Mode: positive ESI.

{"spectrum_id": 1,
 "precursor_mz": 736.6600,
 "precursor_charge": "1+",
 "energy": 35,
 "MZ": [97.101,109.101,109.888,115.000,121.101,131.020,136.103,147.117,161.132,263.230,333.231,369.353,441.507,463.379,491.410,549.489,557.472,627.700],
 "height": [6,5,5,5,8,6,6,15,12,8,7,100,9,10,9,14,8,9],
 "ann": ["C7H13+","C8H13+","","","C9H13+","","","C11H15+","C12H17+","","","C27H45+","","","","C38H63NO+•","",""]}
ID: Ion C49H86NO3+, likely [M+NH4]+ of C49H82O3; structure open. Eluted at 10.7 min.

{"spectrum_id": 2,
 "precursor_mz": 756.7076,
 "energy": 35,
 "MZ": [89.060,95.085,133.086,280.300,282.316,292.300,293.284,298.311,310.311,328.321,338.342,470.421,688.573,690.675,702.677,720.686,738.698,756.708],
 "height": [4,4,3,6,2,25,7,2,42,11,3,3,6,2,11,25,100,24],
 "ann": ["","","","C19H38N+","","C20H38N+","C20H37O+","","C20H40NO+","C20H42NO2+","","","","","C46H88NO3+","C46H90NO4+","C46H92NO5+","C46H94NO6+ (precursor)"]}
ID: Likely the lipid Cer 46:0;O5 (C46H93NO6, [M+H]+). Eluted at 10.5 min.

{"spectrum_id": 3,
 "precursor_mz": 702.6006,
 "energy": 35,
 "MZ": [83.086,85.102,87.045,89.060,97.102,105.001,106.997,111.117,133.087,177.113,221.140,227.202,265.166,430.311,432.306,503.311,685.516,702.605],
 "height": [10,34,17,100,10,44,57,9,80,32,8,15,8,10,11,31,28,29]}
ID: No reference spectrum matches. Formula: undetermined. Fragments with one fitting formula: 111.117 C8H15+, 89.060 C4H9O2+, 87.045 C4H7O2+, 85.102 C6H13+, 83.086 C6H11+. Possible markers: 89.060 (polyethylene glycol unit). The spectrum may be mixed. Eluted at 10.5 min.

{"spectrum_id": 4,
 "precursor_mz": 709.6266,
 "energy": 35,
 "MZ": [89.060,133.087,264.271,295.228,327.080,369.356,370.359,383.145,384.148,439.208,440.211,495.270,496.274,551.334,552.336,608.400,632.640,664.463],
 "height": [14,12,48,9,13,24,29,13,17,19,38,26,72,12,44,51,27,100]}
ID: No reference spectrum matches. Formula: undetermined. Fragments with one fitting formula: 89.060 C4H9O2+. Eluted at 10.5 min.

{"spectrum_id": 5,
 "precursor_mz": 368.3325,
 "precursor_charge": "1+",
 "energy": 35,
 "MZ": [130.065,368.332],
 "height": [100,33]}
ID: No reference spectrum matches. Candidate ion formulas, none certain: C26H42N+, score 0.62. Fragments with one fitting formula: 130.065 C9H8N+. Possible markers: 130.065 (indole methylene). Eluted at 10.7 min.

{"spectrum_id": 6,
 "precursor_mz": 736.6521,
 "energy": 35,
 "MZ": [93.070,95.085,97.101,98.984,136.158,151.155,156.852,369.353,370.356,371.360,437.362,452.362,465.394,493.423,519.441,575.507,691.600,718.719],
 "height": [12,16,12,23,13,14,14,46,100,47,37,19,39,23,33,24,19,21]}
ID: Ion formula probably C49H84NO3+. The selected precursor is its M+2 isotope peak. Eluted at 10.5 min.

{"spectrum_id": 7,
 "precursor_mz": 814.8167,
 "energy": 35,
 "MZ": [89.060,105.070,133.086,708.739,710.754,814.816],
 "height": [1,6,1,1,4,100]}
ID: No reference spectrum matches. Formula: undetermined. Fragments with one fitting formula: 105.070 C8H9+, 89.060 C4H9O2+. Possible markers: 89.060 (polyethylene glycol unit). Eluted at 10.8 min.

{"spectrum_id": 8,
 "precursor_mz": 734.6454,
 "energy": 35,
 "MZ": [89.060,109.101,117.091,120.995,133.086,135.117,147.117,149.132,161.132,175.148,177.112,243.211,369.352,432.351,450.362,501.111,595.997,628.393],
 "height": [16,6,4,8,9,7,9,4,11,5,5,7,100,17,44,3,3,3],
 "ann": ["","C8H13+","","","","C10H15+","C11H15+","C11H17+","C12H17+","C13H19+","","C18H27+","C27H45+","","","","",""]}
ID: Ion C49H84NO3+, likely [M+NH4]+ of C49H80O3; structure open. Eluted at 10.5 min.
Possible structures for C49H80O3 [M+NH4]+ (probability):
CCCCCc1oc(C=CCCCCCCCCC(=O)OC2CCC3(C)C(=CCC4C3CCC3(C)C(C(C)CCCC(C)C)CCC43)C2)c(C)c1C, p=0.36
none of these, p=0.64

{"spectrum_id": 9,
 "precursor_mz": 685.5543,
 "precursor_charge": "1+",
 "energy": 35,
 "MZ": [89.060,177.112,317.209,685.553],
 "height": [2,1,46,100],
 "ann": ["","","C18H30NaO3+","C45H74NaO3+ (precursor)"]}
ID: Ion C45H74NaO3+, likely [M+Na]+ of C45H74O3; structure open. Eluted at 10.7 min.

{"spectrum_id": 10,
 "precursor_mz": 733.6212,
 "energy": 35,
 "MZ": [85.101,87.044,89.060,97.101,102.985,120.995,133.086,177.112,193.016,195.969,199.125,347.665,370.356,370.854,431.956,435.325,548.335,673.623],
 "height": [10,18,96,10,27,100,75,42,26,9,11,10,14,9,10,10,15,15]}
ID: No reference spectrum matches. Formula: undetermined. Fragments with one fitting formula: 97.101 C7H13+, 89.060 C4H9O2+, 87.044 C4H7O2+, 85.101 C6H13+. Possible markers: 89.060 (polyethylene glycol unit). The spectrum may be mixed. Eluted at 10.5 min.

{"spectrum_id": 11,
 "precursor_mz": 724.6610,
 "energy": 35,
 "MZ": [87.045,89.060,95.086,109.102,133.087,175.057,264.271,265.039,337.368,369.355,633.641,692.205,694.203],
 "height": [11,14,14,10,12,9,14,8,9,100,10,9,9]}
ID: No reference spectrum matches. Formula: undetermined. Fragments with one fitting formula: 109.102 C8H13+, 95.086 C7H11+, 89.060 C4H9O2+, 87.045 C4H7O2+. Eluted at 10.5 min.

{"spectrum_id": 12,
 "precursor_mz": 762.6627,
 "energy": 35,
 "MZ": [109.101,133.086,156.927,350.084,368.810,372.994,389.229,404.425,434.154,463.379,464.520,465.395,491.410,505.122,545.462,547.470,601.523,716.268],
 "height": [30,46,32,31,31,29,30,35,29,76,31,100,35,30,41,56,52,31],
 "ann": ["C8H13+","","","","","","","C28H54N+","","C29H51O4+","C32H66N+","C29H53O4+","C31H55O4+","","","C35H63O4+","",""]}
ID: Ion formula probably C47H88NO6+. Class: Glycerolipids. Eluted at 10.6 min.

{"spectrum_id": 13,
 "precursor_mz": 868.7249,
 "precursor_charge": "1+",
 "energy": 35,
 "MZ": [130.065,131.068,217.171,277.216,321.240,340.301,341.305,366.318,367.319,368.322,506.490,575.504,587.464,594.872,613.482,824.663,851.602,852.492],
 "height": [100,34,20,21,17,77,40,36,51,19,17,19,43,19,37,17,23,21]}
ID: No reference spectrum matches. Formula: undetermined. Fragments with one fitting formula: 130.065 C9H8N+. Possible markers: 130.065 (indole methylene). Eluted at 10.4 min.

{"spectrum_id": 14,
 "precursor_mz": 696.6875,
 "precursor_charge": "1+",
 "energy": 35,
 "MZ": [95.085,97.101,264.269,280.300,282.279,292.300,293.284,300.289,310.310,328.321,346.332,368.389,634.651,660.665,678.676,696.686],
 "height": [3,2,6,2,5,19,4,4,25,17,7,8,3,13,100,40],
 "ann": ["","","C18H34N+","","C18H36NO+","C20H38N+","C20H37O+","C18H38NO2+","C20H40NO+","C20H42NO2+","C20H44NO3+","C24H50NO+","","C44H86NO2+","C44H88NO3+","C44H90NO4+ (precursor)"]}
ID: Tentatively the lipid Cer 44:0;O3 (C44H89NO4, [M+H]+). Eluted at 10.7 min.

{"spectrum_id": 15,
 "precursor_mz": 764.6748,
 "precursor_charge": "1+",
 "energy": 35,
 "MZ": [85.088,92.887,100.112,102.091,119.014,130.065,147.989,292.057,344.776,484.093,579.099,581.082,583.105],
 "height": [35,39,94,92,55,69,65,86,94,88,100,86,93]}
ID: The ion is C47H90NO6+. This scan alone may not settle the call. Much of the strong signal is not assigned to this ion. Eluted at 10.6 min.

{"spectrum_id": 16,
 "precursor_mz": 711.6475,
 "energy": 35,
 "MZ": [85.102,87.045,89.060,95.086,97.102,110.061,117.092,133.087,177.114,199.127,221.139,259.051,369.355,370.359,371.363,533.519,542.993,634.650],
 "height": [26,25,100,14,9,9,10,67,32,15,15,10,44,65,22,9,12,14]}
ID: Tentatively the lipid CE 20:2;O (C47H80O3, [M+NH4]+). The selected precursor is its M+1 isotope peak. The spectrum may be mixed. Eluted at 10.7 min.

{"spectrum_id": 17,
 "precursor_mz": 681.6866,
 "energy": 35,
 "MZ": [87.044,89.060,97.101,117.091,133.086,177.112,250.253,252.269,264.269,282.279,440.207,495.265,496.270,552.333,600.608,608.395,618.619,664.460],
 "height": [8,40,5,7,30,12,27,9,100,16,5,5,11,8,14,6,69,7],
 "ann": ["C4H7O2+","","C7H13+","C6H13O2+","","","C17H32N+","C17H34N+","C18H34N+","C18H36NO+","","","","","C41H78NO+","","C41H80NO2+",""]}
ID: Likely the lipid Cer 43:1;O2 (C43H85NO3, [M+NH4]+). The spectrum may be mixed. Eluted at 10.2 min.

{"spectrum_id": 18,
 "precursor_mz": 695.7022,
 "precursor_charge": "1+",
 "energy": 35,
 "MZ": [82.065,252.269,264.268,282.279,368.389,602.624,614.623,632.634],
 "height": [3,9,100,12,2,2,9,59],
 "ann": ["","C17H34N+","C18H34N+","C18H36NO+","","","C42H80NO+","C42H82NO2+"]}
ID: Ion C44H91N2O3+, likely [M+NH4]+ of C44H87NO3; structure open. Eluted at 10.5 min.

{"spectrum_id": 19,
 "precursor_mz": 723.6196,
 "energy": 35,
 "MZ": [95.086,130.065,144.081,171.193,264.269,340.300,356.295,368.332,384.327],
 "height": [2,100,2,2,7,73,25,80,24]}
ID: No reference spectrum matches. Candidate ion formulas, none certain: C50H79N2O+, score 0.40. Fragments with one fitting formula: 130.065 C9H8N+. Possible markers: 130.065 (indole methylene). Eluted at 10.4 min.

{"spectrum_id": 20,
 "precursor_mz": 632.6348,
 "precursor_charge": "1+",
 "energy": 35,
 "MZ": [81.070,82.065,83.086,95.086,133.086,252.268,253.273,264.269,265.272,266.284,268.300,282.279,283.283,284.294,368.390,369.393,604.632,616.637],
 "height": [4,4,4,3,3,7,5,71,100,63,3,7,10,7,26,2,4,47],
 "ann": ["C6H9+","","C6H11+","","","C17H34N+","","C18H34N+","","C18H36N+","","C18H36NO+","","C18H38NO+","C24H50NO+","","",""]}
ID: The ion is C42H82NO2+. Eluted at 10.5 min.

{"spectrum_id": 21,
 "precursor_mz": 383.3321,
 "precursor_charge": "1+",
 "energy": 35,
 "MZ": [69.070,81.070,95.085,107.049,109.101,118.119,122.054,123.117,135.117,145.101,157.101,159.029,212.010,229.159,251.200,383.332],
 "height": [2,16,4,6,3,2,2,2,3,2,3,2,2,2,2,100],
 "ann": ["C5H9+","C6H9+","C7H11+","C7H7O+","C8H13+","","","C9H15+","C10H15+","C11H13+","C12H13+","","","C16H21O+","","C27H43O+ (precursor)"]}
ID: Ion C27H43O+, likely [M+H]+ of C27H42O; structure open. Class: Steroids and steroid derivatives. Eluted at 10.3 min.
Possible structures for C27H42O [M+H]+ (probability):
3,5-cholestadien-7-one, CC(C)CCCC(C)C1CCC2C3C(=O)C=C4C=CCCC4(C)C3CCC12C, p=0.16
CC(C)CCCC(C)C1CCC2C3=CC(=O)C45CC4CCC5(C)C3CCC21C, p=0.08
CC(C)CCCC(C)C1CCC2C3=CC=C4CC(=O)CCC4(C)C3CCC21C, p=0.07
CC(C)CCCC(C)C1CCC2C3=CC(=O)C4CC=CCC4(C)C3CCC21C, p=0.05
CC(C)CCCC(C)C1CCC2C3C(C=O)=C4C=CCCC4(C)C3CCC12C, p=0.04
none of these, p=0.60

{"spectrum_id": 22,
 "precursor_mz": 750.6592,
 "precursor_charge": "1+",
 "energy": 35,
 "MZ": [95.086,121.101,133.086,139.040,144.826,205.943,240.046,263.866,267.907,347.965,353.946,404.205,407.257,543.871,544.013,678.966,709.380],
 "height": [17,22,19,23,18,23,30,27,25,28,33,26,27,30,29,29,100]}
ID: The ion is C46H88NO6+. This scan alone may not settle the call. Much of the strong signal is not assigned to this ion. Eluted at 10.9 min.

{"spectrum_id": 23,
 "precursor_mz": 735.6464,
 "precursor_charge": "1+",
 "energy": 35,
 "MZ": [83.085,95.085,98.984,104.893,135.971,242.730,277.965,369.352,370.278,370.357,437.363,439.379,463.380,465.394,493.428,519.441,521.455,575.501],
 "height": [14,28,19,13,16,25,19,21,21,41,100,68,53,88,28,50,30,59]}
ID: Ion formula probably C49H84NO3+. The selected precursor is its M+1 isotope peak. Eluted at 10.5 min.

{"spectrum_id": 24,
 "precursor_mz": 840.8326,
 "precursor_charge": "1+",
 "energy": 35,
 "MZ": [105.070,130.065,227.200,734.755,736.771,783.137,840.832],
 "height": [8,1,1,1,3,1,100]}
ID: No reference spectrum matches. Formula: undetermined. Fragments with one fitting formula: 130.065 C9H8N+, 105.070 C8H9+. Eluted at 10.8 min.

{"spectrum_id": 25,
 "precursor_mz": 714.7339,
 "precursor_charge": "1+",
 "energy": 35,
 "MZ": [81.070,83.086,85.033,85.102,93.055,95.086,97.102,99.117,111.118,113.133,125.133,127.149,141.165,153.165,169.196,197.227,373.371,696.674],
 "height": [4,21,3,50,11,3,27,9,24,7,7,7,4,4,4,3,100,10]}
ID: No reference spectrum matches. Formula: undetermined. Fragments with one fitting formula: 93.055 C3H9O3+, 85.102 C6H13+, 83.086 C6H11+. Eluted at 10.4 min.

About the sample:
Sample origin: Homo sapiens
Instrument: Obitrap ID-X Tribrid
Material: tibial bone
Time: 834 days post-mortem
Method: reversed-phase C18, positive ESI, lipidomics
Clinical group: deceased body donor
Decomposition stage: Skeletonised
Study: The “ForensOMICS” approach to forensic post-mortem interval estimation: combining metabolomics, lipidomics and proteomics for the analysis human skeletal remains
